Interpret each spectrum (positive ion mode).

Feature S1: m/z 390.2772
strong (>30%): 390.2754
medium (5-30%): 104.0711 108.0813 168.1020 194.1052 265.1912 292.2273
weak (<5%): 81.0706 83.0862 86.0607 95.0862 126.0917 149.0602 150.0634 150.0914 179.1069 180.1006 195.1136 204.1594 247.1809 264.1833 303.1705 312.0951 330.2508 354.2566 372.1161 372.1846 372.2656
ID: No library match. Ranked ion formulas (unconfirmed): C22H36N3O3+, score 0.45. Losses from the precursor: 2 H2O to 354.2566. By mass alone: 126.0917 C7H12NO+, 108.0813 C7H10N+, 104.0711 C4H10NO2+, 86.0607 C4H8NO+, 83.0862 C6H11+, 81.0706 C6H9+. Eluted at 5.5 min.

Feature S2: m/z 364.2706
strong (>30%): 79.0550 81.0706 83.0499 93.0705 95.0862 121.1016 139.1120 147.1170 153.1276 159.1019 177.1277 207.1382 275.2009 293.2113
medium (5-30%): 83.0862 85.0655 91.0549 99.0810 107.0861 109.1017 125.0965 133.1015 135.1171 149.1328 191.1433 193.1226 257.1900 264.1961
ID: Best ion formula, uncertain: C18H38NO6+. (p = 0.58). Eluted at 5.5 min.
Peak formulas, by exact mass: 293.2113 C18H29O3+ | 275.2009 C18H27O2+ | 264.1961 C16H26NO2+ | 193.1226 C12H17O2+ | 191.1433 C13H19O+ | 177.1277 C12H17O+ | 159.1019 C8H15O3+ | 153.1276 C10H17O+ | 149.1328 C11H17+ | 147.1170 C11H15+ | 139.1120 C9H15O+ | 135.1171 C10H15+ | 133.1015 C10H13+ | 125.0965 C8H13O+ | 121.1016 C9H13+ | 109.1017 C8H13+ | 107.0861 C8H11+ | 99.0810 C6H11O+ | 95.0862 C7H11+ | 93.0705 C7H9+ | 91.0549 C7H7+ | 85.0655 C5H9O+ | 83.0862 C6H11+ | 83.0499 C5H7O+ | 81.0706 C6H9+ | 79.0550 C6H7+

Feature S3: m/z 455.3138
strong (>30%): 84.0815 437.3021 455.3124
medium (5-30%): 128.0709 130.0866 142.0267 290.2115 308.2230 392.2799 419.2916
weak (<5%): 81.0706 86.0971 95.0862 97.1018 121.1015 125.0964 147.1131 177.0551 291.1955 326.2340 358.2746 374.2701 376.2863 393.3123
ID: Ion C24H43N2O6+, likely [M+H]+ of C24H42N2O6; structure open. (p = 0.71). Eluted at 5.5 min.
Peak formulas, by exact mass: 455.3124 C24H43N2O6+ (precursor) | 437.3021 C24H41N2O5+ | 419.2916 C24H39N2O4+ | 392.2799 C23H38NO4+ | 374.2701 C23H36NO3+ | 308.2230 C18H30NO3+ | 290.2115 C18H28NO2+ | 177.0551 C10H9O3+ | 130.0866 C6H12NO2+ | 128.0709 C6H10NO2+ | 125.0964 C8H13O+ | 97.1018 C7H13+ | 84.0815 C5H10N+

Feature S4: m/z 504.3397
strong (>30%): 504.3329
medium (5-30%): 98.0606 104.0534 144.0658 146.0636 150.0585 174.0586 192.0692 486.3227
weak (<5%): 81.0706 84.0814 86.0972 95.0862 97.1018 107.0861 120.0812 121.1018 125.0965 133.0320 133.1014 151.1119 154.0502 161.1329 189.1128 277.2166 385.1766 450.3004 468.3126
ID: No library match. No formula scored well. By mass alone: 154.0502 C7H8NO3+, 144.0658 C6H10NO3+, 125.0965 C8H13O+, 107.0861 C8H11+, 98.0606 C5H8NO+, 97.1018 C7H13+, 95.0862 C7H11+, 81.0706 C6H9+. Eluted at 5.5 min.

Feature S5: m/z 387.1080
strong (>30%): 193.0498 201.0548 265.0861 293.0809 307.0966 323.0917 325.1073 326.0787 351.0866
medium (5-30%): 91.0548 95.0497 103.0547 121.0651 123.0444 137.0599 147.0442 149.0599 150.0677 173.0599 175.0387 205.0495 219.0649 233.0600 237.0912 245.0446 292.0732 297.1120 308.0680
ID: Tentatively DCA-CC, COc1cc(C2Oc3c(OC)cc(C=CC(=O)O)cc3C2C(=O)O)ccc1O or a related isomer (C20H18O8, [M+H]+). (p = 0.69). Eluted at 5.5 min.
Ranked candidates for C20H18O8 [M+H]+: 0.15 DCA-CC, COc1cc(C2Oc3c(OC)cc(C=CC(=O)O)cc3C2C(=O)O)ccc1O | 0.12 COc1cc(C=C(C(=O)O)C(=Cc2ccc(O)c(OC)c2)C(=O)O)ccc1O | 0.73 something else
Peak formulas, by exact mass: 351.0866 C20H15O6+ | 326.0787 C18H14O6+• | 325.1073 C19H17O5+ | 323.0917 C19H15O5+ | 308.0680 C18H12O5+• | 307.0966 C19H15O4+ | 297.1120 C18H17O4+ | 293.0809 C18H13O4+ | 292.0732 C18H12O4+• | 265.0861 C17H13O3+ | 245.0446 C13H9O5+ | 237.0912 C16H13O2+ | 233.0600 C16H9O2+ | 219.0649 C12H11O4+ | 205.0495 C11H9O4+ | 201.0548 C12H9O3+ | 193.0498 C10H9O4+ | 175.0387 C10H7O3+ | 173.0599 C11H9O2+ | 150.0677 C9H10O2+• | 149.0599 C9H9O2+ | 147.0442 C9H7O2+ | 137.0599 C8H9O2+ | 123.0444 C7H7O2+ | 121.0651 C8H9O+ | 103.0547 C8H7+ | 95.0497 C6H7O+ | 91.0548 C7H7+

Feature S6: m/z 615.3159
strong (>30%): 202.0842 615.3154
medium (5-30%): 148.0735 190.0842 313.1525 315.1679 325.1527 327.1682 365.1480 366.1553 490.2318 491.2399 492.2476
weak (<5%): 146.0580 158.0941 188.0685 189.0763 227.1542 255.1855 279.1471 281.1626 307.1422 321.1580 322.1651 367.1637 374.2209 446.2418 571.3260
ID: [M+Na]+ of C33H44N4O6; best candidate, uncertain: Urobilinogen, CCC1=C(C)C(Cc2[nH]c(Cc3[nH]c(CC4NC(=O)C(C)=C4CC)c(C)c3CCC(=O)O)c(CCC(=O)O)c2C)NC1=O. Likely class: Tetrapyrroles and derivatives. (p = 0.63). Eluted at 5.6 min.
Ranked candidates for C33H44N4O6 [M+Na]+: 0.63 Urobilinogen, CCC1=C(C)C(Cc2[nH]c(Cc3[nH]c(CC4NC(=O)C(C)=C4CC)c(C)c3CCC(=O)O)c(CCC(=O)O)c2C)NC1=O | 0.04 CCC1=C(C)C(Cc2[nH]c(Cc3[nH]c(CC4NC(=O)C(CC)=C4C)c(C)c3CCC(=O)O)c(CCC(=O)O)c2C)NC1=O | 0.33 something else
Peak formulas, by exact mass: 615.3154 C33H44N4NaO6+ (precursor) | 571.3260 C32H44N4NaO4+ | 492.2476 C26H35N3NaO5+ | 490.2318 C26H33N3NaO5+ | 446.2418 C25H33N3NaO3+ | 374.2209 C22H29N3NaO+ | 322.1651 C17H24NO5+ | 255.1855 C17H23N2+ | 227.1542 C15H19N2+ | 202.0842 C10H13NNaO2+ | 190.0842 C9H13NNaO2+ | 189.0763 C8H13O5+ | 188.0685 C9H11NNaO2+ | 158.0941 C9H13NNa+ | 148.0735 C7H11NNaO+ | 146.0580 C7H9NNaO+

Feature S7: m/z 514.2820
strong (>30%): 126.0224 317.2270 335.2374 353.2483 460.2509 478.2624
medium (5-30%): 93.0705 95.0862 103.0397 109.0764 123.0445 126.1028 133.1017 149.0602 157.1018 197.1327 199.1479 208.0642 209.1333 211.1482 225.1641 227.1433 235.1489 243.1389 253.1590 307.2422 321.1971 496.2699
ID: Ion C26H44NO7S+, likely [M+H]+ of C26H43NO7S; structure open. Likely class: Steroids and steroid derivatives. (p = 0.89). Eluted at 5.6 min.
Ranked candidates for C26H43NO7S [M+H]+: 0.07 7-oxo-taurodeoxycholate, CC(CCC(=O)NCCS(=O)(=O)O)C1CCC2C3C(=O)CC4CC(O)CCC4(C)C3CC(O)C12C | 0.06 CC(CCC(=O)NCCS(=O)(=O)O)C1CCC2C3C(=O)C(O)C4CC(O)CCC4(C)C3CCC12C (in silico) | 0.87 something else
Peak formulas, by exact mass: 478.2624 C26H40NO5S+ | 460.2509 C26H38NO4S+ | 353.2483 C24H33O2+ | 335.2374 C24H31O+ | 317.2270 C24H29+ | 307.2422 C23H31+ | 253.1590 C18H21O+ | 243.1389 C16H19O2+ | 235.1489 C18H19+ | 227.1433 C16H19O+ | 225.1641 C17H21+ | 211.1482 C16H19+ | 209.1333 C16H17+ | 208.0642 C7H14NO4S+ | 199.1479 C15H19+ | 197.1327 C15H17+ | 157.1018 C12H13+ | 149.0602 C9H9O2+ | 133.1017 C10H13+ | 126.0224 C2H8NO3S+ | 123.0445 C7H7O2+ | 103.0397 C4H7O3+ | 95.0862 C7H11+ | 93.0705 C7H9+

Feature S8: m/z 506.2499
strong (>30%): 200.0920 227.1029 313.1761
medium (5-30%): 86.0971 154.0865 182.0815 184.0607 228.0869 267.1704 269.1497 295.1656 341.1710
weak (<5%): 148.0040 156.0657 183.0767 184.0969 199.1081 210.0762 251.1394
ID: Ion C25H36N3O8+, likely [M+H]+ of C25H35N3O8; structure open. Another ion of the same compound would help confirm this. (p = 0.79). Eluted at 5.6 min.
Peak formulas, by exact mass: 341.1710 C16H25N2O6+ | 313.1761 C15H25N2O5+ | 295.1656 C15H23N2O4+ | 269.1497 C13H21N2O4+ | 267.1704 C14H23N2O3+ | 251.1394 C13H19N2O3+ | 228.0869 C10H14NO5+ | 227.1029 C10H15N2O4+ | 210.0762 C10H12NO4+ | 200.0920 C9H14NO4+ | 184.0969 C9H14NO3+ | 184.0607 C8H10NO4+ | 183.0767 C8H11N2O3+ | 182.0815 C9H12NO3+ | 154.0865 C8H12NO2+ | 86.0971 C5H12N+

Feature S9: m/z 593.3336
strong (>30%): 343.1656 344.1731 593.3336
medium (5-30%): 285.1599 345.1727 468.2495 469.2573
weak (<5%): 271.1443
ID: Ion C33H45N4O6+, likely [M+H]+ of C33H44N4O6; structure open. Likely class: Tetrapyrroles and derivatives. (p = 0.74). Eluted at 5.6 min.
Ranked candidates for C33H44N4O6 [M+H]+: 0.16 CCC1=C(C)C(Cc2[nH]c(C=C3N=C(CC4NC(=O)C(C)C4CC)C(C)=C3CCC(=O)O)c(CCC(=O)O)c2C)NC1=O (in silico) | 0.84 something else
Peak formulas, by exact mass: 593.3336 C33H45N4O6+ (precursor) | 468.2495 C26H34N3O5+ | 344.1731 C19H24N2O4+• | 343.1656 C19H23N2O4+ | 285.1599 C17H21N2O2+

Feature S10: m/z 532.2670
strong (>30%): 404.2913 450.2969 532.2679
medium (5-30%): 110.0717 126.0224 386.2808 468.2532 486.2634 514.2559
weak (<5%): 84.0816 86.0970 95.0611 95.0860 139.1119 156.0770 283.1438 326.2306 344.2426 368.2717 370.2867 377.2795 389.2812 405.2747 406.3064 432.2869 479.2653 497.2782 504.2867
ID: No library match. Ranked ion formulas (unconfirmed): C28H42N3O3S2+, score 0.54. If right, neutral C28H41N3O3S2, [M+H]+. Assuming C28H42N3O3S2+: fragment formulas: 514.2559 C28H40N3O2S2+, 486.2634 C27H40N3OS2+, 468.2532 C27H38N3S2+, 450.2969 C28H40N3S+, 404.2913 C23H38N3O3+, 389.2812 C23H37N2O3+, 386.2808 C23H36N3O2+, 377.2795 C22H37N2O3+, 370.2867 C23H36N3O+, 344.2426 C22H34NS+, 283.1438 C17H19N2O2+, 156.0770 C6H10N3O2+, 126.0224 C2H8NO3S+, 110.0717 C5H8N3+, 95.0611 C5H7N2+, 86.0970 C5H12N+. Losses from the precursor: H2O to 514.2559, CH2O2 to 486.2634, CH2O2 + H2O to 468.2532. Eluted at 5.6 min.

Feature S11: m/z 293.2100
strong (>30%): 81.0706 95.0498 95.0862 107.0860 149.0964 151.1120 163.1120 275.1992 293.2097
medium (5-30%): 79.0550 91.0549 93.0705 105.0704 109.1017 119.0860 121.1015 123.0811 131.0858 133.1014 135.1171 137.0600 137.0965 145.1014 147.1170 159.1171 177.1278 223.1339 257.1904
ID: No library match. No formula scored well. Losses from the precursor: H2O to 275.1992. By mass alone: 159.1171 C12H15+, 151.1120 C10H15O+, 149.0964 C10H13O+, 147.1170 C11H15+, 145.1014 C11H13+, 137.0965 C9H13O+, 135.1171 C10H15+, 133.1014 C10H13+, 131.0858 C10H11+, 123.0811 C8H11O+, 121.1015 C9H13+, 119.0860 C9H11+, 109.1017 C8H13+, 107.0860 C8H11+, 105.0704 C8H9+, 95.0862 C7H11+, 95.0498 C6H7O+, 93.0705 C7H9+, 91.0549 C7H7+, 81.0706 C6H9+, 79.0550 C6H7+. Often a marker: 91.0549 (benzyl or tropylium); isomers are possible. Eluted at 5.6 min.

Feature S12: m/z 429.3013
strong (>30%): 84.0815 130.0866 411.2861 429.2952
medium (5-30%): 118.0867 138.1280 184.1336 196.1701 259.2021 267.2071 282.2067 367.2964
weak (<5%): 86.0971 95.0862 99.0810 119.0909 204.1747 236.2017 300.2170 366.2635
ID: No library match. No formula scored well. By mass alone: 138.1280 C9H16N+, 130.0866 C6H12NO2+, 118.0867 C5H12NO2+, 84.0815 C5H10N+. Often a marker: 84.0815 (lysine or pipecolate immonium); isomers are possible. Eluted at 5.6 min.

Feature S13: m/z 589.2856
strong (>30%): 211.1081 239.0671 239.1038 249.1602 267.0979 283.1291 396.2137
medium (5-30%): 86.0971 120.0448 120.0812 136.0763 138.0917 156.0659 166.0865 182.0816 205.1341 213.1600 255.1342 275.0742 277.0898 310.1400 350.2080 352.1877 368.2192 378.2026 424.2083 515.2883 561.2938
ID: Best ion formula, uncertain: C29H41N4O9+. (p = 0.50). Eluted at 5.7 min.
Peak formulas, by exact mass: 561.2938 C28H41N4O8+ | 515.2883 C27H39N4O6+ | 424.2083 C20H30N3O7+ | 396.2137 C19H30N3O6+ | 378.2026 C19H28N3O5+ | 368.2192 C18H30N3O5+ | 352.1877 C17H26N3O5+ | 350.2080 C18H28N3O4+ | 310.1400 C14H20N3O5+ | 283.1291 C13H19N2O5+ | 267.0979 C12H15N2O5+ | 255.1342 C12H19N2O4+ | 249.1602 C14H21N2O2+ | 239.1038 C11H15N2O4+ | 239.0671 C10H11N2O5+ | 213.1600 C11H21N2O2+ | 211.1081 C10H15N2O3+ | 205.1341 C12H17N2O+ | 182.0816 C9H12NO3+ | 166.0865 C9H12NO2+ | 156.0659 C7H10NO3+ | 138.0917 C8H12NO+ | 136.0763 C8H10NO+ | 120.0812 C8H10N+ | 120.0448 C7H6NO+ | 86.0971 C5H12N+

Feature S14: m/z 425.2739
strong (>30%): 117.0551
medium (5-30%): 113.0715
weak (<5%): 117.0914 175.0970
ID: Best ion formula, uncertain: C20H41O9+. A better scan would help confirm this. (p = 0.69). Eluted at 5.7 min.
Peak formulas, by exact mass: 117.0914 C6H13O2+ | 117.0551 C5H9O3+

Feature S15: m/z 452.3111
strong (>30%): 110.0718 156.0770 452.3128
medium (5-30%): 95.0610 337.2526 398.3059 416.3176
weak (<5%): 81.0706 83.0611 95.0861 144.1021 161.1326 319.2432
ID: Ion C24H42N3O5+, likely [M+H]+ of C24H41N3O5; structure open. A better scan would help confirm this. (p = 0.74). Eluted at 5.7 min.
Ranked candidates for C24H41N3O5 [M+H]+: 0.06 O=C(O)CCCCCCCCCCCCCCCCC(=O)NC(Cc1cnc[nH]1)C(=O)O (in silico) | 0.05 O=C(CCCCCCCC1OC1CCCCCCCCO)NC(Cc1cnc[nH]1)C(=O)O (in silico) | 0.89 something else
Peak formulas, by exact mass: 452.3128 C24H42N3O5+ (precursor) | 156.0770 C6H10N3O2+ | 144.1021 C7H14NO2+ | 110.0718 C5H8N3+ | 95.0610 C5H7N2+ | 83.0611 C4H7N2+

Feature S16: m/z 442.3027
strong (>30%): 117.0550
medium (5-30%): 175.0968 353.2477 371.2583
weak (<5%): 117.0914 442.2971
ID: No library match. Ranked ion formulas (unconfirmed): C20H44NO9+, score 0.28. By mass alone: 117.0550 C5H9O3+. Eluted at 5.7 min.

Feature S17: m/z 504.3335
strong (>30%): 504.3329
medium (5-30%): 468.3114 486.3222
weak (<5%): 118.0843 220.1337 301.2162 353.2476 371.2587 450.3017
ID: Ion C29H46NO6+, likely [M+H]+ of C29H45NO6; structure open. Likely class: Steroids and steroid derivatives. (p = 0.71). Eluted at 5.7 min.
Peak formulas, by exact mass: 504.3329 C29H46NO6+ (precursor) | 486.3222 C29H44NO5+ | 468.3114 C29H42NO4+ | 450.3017 C29H40NO3+ | 371.2587 C24H35O3+ | 353.2476 C24H33O2+ | 301.2162 C20H29O2+ | 220.1337 C13H18NO2+

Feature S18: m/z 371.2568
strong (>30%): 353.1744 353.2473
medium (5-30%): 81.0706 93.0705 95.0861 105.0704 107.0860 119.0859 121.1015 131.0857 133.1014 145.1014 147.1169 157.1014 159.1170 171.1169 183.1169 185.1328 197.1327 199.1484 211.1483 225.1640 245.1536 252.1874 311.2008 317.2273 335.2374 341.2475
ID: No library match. No formula scored well. Losses from the precursor: H2O to 353.2473. By mass alone: 171.1169 C13H15+, 159.1170 C12H15+, 157.1014 C12H13+, 147.1169 C11H15+, 145.1014 C11H13+, 133.1014 C10H13+, 131.0857 C10H11+, 121.1015 C9H13+, 119.0859 C9H11+, 107.0860 C8H11+, 105.0704 C8H9+, 95.0861 C7H11+, 93.0705 C7H9+, 81.0706 C6H9+. Eluted at 5.7 min.

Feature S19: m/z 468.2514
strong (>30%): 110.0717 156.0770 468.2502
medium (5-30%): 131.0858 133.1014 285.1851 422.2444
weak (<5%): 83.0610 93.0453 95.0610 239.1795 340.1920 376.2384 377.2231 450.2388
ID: Ion C26H34N3O5+, likely [M+H]+ of C26H33N3O5; structure open. (p = 0.73). Eluted at 5.7 min.
Peak formulas, by exact mass: 468.2502 C26H34N3O5+ (precursor) | 450.2388 C26H32N3O4+ | 422.2444 C25H32N3O3+ | 377.2231 C24H29N2O2+ | 376.2384 C24H30N3O+ | 285.1851 C19H25O2+ | 239.1795 C18H23+ | 156.0770 C6H10N3O2+ | 133.1014 C10H13+ | 131.0858 C10H11+ | 110.0717 C5H8N3+ | 83.0610 C4H7N2+

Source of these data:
Organism: Mus musculus
Instrument: Q Exactive
Study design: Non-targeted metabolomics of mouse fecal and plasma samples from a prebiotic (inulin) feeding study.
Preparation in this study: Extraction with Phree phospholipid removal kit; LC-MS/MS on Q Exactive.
Extract: Phree phospholipid removal kit
Treatment: inulin prebiotic
Material: feces
Title: Plasma and Fecal Samples
